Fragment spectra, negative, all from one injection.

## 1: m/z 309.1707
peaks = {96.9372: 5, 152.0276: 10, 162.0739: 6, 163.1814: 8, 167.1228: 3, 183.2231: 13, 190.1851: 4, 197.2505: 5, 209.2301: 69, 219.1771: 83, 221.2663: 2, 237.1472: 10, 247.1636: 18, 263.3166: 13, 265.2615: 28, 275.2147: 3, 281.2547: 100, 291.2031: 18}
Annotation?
Tentative composition C17H25O5-. Much of the strong signal is not assigned to this ion. Retention time: 4535 s. Collision energy 35.

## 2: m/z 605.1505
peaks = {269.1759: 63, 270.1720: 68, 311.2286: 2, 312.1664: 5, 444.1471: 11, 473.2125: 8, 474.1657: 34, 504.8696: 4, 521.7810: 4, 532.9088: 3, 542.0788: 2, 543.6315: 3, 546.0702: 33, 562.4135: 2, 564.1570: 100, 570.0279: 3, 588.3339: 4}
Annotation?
Tentative composition C28H29O15-. A better scan would help confirm this. Much of the strong signal is not assigned to this ion. Retention time: 4520 s. Collision energy 35.

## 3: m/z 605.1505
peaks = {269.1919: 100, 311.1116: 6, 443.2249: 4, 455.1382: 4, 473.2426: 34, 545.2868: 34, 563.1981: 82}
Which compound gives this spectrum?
Tentative composition C28H29O15-. A better scan would help confirm this. Much of the strong signal is not assigned to this ion. Retention time: 4537 s. Collision energy 35.

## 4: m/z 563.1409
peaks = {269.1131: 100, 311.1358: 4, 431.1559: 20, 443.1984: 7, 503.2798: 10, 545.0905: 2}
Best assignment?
Tentative composition C26H27O14-. A better scan would help confirm this. Much of the strong signal is not assigned to this ion. Retention time: 4557 s. Collision energy 35.

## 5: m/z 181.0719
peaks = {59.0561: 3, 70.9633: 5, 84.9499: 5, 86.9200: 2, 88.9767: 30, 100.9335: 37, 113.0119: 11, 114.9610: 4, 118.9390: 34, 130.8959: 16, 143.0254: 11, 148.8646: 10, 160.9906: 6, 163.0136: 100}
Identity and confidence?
Tentative composition C6H13O6-. A better scan would help confirm this. Much of the strong signal is not assigned to this ion. Retention time: 4544 s. Collision energy 35.

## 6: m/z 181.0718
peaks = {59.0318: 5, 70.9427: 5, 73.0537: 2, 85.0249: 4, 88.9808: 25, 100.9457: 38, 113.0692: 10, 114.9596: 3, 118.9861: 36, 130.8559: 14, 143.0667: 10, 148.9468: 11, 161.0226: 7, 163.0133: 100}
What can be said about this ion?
Tentative composition C6H13O6-. A better scan would help confirm this. Much of the strong signal is not assigned to this ion. Retention time: 4541 s. Collision energy 35.

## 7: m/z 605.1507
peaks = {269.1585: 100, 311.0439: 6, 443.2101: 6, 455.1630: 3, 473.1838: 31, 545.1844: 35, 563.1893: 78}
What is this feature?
Tentative composition C28H29O15-. A better scan would help confirm this. Retention time: 4543 s. Collision energy 35.

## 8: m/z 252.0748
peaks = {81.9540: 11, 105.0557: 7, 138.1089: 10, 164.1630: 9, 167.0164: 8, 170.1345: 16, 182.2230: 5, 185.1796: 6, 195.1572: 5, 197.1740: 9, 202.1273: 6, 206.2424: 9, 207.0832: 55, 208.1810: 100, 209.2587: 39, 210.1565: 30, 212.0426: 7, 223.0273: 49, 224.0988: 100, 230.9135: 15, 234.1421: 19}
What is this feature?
Tentative composition C16H11O3-. The selected precursor is its M+1 isotope peak. Retention time: 4560 s. Collision energy 35.

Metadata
Listed for the study as a whole: Petroselinum crispum, blank sample
MS platform: LTQ-FT (Thermo Fisher Scientific)
Sample metadata: cultivar: Paramount; organism: Petroselinum crispum; treatment: greenhouse grown, 15N labeled; tissue: shoot
Title: LC-MS analysis of parsley
Accession: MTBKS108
